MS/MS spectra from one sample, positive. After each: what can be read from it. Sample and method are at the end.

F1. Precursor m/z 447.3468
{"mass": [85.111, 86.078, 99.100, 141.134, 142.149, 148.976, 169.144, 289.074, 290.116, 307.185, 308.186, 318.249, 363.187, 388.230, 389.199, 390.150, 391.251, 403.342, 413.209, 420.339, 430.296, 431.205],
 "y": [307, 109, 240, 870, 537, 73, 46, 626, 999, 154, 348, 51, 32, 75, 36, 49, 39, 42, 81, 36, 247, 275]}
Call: Tentative composition C28H47O4+. Much of the strong signal is not assigned to this ion. RT 32.7 min.

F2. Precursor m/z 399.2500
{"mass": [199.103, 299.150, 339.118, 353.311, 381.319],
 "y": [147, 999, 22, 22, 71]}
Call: Ion formula C18H40O7P+; adduct and structure open. A better scan would help confirm this. Much of the strong signal is not assigned to this ion. RT 32.8 min.

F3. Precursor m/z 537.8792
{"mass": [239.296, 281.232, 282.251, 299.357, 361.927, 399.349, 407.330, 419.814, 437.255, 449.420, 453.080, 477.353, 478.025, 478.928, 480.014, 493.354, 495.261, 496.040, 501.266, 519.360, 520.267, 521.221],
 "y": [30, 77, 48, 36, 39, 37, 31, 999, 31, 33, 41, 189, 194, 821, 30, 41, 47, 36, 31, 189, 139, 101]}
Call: Likely inorganic or metal-containing ion. A better scan would help confirm this. (p = 0.78). RT 32.9 min.

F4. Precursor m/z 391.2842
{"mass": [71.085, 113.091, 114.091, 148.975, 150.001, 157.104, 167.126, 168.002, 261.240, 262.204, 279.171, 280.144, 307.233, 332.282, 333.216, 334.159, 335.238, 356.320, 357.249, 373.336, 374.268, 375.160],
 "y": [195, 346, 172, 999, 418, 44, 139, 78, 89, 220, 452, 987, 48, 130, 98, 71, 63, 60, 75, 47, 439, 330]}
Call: Tentative composition C24H39O4+. Much of the strong signal is not assigned to this ion. RT 33.0 min.

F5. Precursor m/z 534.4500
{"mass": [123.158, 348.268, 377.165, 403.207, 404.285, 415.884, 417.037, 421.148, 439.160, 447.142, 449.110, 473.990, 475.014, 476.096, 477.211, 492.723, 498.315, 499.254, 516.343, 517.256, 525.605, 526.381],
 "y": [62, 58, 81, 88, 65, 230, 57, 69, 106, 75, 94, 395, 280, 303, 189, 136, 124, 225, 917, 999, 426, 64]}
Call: Tentative composition C33H60NO4+. A better scan would help confirm this. RT 30.9 min.

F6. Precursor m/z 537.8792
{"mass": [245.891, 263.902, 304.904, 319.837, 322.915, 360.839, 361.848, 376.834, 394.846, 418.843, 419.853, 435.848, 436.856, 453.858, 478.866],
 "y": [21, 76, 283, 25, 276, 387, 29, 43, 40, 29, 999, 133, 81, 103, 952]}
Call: Likely inorganic or metal-containing ion. (p = 0.80). RT 31.6 min.

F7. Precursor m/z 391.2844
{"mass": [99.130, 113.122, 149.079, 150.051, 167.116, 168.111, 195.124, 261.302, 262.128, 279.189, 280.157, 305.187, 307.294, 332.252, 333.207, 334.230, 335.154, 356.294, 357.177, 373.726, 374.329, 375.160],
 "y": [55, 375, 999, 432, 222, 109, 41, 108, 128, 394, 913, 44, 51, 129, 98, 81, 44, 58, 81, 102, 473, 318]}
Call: Ion formula C24H39O4+; adduct and structure open. A better scan would help confirm this. Much of the strong signal is not assigned to this ion. RT 31.5 min.

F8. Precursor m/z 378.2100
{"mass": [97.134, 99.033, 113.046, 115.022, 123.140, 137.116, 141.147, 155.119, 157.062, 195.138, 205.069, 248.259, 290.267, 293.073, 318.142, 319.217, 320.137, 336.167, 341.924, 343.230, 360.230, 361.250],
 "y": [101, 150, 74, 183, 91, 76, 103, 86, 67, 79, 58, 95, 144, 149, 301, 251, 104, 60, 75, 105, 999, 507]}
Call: Tentative composition C17H32NO8+. A better scan would help confirm this. RT 32.0 min.

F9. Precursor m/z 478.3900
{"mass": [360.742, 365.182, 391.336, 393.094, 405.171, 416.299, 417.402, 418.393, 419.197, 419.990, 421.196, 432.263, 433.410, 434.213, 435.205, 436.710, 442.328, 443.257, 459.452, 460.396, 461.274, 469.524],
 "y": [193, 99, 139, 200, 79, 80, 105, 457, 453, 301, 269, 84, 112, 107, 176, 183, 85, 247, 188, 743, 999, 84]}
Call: Tentative composition C29H52NO4+. A better scan would help confirm this. RT 31.0 min.

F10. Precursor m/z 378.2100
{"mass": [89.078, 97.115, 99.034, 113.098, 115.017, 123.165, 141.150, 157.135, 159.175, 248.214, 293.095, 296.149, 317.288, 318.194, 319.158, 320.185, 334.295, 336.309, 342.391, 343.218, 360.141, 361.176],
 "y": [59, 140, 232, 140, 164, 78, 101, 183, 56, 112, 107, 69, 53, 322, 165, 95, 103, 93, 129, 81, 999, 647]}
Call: Tentative composition C17H32NO8+. A better scan would help confirm this. RT 31.1 min.

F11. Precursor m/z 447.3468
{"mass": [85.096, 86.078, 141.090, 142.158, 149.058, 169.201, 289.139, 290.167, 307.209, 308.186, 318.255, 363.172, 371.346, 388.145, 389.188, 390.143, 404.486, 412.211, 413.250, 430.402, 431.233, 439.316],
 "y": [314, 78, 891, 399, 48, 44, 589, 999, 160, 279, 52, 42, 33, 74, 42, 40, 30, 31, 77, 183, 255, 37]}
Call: Tentative composition C28H47O4+. A better scan would help confirm this. Much of the strong signal is not assigned to this ion. RT 31.4 min.

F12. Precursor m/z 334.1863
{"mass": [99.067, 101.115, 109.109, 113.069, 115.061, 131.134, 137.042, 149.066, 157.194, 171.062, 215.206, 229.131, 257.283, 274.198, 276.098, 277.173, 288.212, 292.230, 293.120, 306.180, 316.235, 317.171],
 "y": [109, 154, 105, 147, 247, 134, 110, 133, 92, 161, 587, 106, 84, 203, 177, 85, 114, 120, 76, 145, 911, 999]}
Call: Tentative composition C15H28NO7+. A better scan would help confirm this. RT 32.0 min.

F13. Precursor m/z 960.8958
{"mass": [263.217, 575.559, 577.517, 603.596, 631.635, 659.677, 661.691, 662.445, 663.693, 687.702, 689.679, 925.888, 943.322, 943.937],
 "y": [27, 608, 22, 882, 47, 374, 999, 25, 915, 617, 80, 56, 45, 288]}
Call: Tentative composition C61H118NO6+. RT 30.5 min.

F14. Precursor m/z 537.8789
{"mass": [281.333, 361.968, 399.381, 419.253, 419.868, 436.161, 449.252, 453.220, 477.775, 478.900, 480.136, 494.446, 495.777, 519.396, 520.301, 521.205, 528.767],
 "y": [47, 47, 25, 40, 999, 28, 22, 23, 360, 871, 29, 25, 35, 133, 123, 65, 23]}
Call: Likely inorganic or metal-containing ion. (p = 0.80). RT 30.7 min.

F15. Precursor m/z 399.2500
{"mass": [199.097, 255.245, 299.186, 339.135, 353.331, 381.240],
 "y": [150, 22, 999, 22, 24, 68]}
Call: Ion formula C18H40O7P+; adduct and structure open. A better scan would help confirm this. RT 32.4 min.

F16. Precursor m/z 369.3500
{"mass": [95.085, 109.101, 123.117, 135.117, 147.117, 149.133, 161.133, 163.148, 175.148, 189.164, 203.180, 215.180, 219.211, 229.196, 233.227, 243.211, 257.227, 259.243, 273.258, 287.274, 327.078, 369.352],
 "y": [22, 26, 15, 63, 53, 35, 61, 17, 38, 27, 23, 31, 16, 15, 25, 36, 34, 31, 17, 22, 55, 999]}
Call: [M+H-H2O]+ of C27H46O; best candidate, uncertain: Cholesterol, CC(C)CCCC(C)C1CCC2C3CC=C4CC(O)CCC4(C)C3CCC12C. (p = 0.60). RT 31.1 min.
Ranked candidates for C27H46O [M+H-H2O]+: Cholesterol, CC(C)CCCC(C)C1CCC2C3CC=C4CC(O)CCC4(C)C3CCC12C: 60% | none of these: 40%
Fragment ions: 369.352 precursor | 287.274 C21H35+ (C6H10 lost) | 273.258 C20H33+ (C7H12 lost) | 259.243 C19H31+ | 257.227 C19H29+ | 243.211 C18H27+ | 233.227 C17H29+ | 229.196 C17H25+ | 219.211 C16H27+ | 215.180 C16H23+ | 203.180 C15H23+ | 189.164 C14H21+ | 175.148 C13H19+ | 163.148 C12H19+ | 161.133 C12H17+ | 149.133 C11H17+ | 147.117 C11H15+ | 135.117 C10H15+ | 123.117 C9H15+ | 109.101 C8H13+ | 95.085 C7H11+

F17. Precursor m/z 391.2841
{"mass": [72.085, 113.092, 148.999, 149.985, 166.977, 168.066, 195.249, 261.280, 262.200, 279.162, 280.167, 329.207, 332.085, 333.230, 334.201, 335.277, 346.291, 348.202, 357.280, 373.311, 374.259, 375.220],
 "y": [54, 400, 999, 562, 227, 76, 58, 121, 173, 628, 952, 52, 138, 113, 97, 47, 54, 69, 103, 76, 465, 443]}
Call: Tentative composition C24H39O4+. Much of the strong signal is not assigned to this ion. RT 32.6 min.

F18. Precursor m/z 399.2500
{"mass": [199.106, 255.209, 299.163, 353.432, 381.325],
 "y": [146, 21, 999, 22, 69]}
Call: Likely Tri(butoxyethyl)phosphate, CCCCOCCOP(=O)(OCCOCCCC)OCCOCCCC (C18H39O7P, [M+H]+). A better scan would help confirm this. (p = 0.76). RT 31.1 min.
Ranked candidates for C18H39O7P [M+H]+: Tri(butoxyethyl)phosphate, CCCCOCCOP(=O)(OCCOCCCC)OCCOCCCC: 76% | none of these: 24%
Fragment ions: 299.163 C12H28O6P+

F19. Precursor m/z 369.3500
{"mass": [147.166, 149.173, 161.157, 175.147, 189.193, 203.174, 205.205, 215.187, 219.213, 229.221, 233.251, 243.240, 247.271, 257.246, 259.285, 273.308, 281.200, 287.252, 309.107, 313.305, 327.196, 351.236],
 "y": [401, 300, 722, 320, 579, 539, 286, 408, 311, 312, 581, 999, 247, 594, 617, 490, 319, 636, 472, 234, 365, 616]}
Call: Ion formula C27H45+; adduct and structure open. A better scan would help confirm this. RT 31.5 min.

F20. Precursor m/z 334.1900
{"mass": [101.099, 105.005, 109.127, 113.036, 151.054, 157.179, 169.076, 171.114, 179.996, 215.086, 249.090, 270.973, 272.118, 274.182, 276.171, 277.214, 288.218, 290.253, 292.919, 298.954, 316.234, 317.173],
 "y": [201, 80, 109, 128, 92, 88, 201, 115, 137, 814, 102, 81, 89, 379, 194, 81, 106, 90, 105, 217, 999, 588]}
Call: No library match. No formula scored well. RT 32.4 min.

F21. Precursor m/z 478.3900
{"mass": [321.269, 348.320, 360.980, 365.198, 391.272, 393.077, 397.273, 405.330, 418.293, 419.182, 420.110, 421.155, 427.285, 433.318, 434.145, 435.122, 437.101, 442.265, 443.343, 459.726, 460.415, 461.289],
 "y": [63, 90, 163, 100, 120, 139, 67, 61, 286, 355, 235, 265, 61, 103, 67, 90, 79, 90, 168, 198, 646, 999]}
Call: Tentative composition C29H52NO4+. A better scan would help confirm this. RT 31.7 min.

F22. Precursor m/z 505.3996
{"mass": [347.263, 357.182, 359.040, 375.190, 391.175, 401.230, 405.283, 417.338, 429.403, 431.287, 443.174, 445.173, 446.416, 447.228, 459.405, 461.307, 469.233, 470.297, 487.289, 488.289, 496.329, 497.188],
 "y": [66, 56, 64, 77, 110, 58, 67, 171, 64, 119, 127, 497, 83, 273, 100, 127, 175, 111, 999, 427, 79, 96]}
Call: Tentative composition C30H53N2O4+. A better scan would help confirm this. RT 32.4 min.

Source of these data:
MS platform: LTQ Velos ETD
Study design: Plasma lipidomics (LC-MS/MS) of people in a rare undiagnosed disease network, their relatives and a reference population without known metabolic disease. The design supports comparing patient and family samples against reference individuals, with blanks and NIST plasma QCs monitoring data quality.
Run type: pooled QC
Method: LC-MS/MS lipidomics positive mode
Dataset: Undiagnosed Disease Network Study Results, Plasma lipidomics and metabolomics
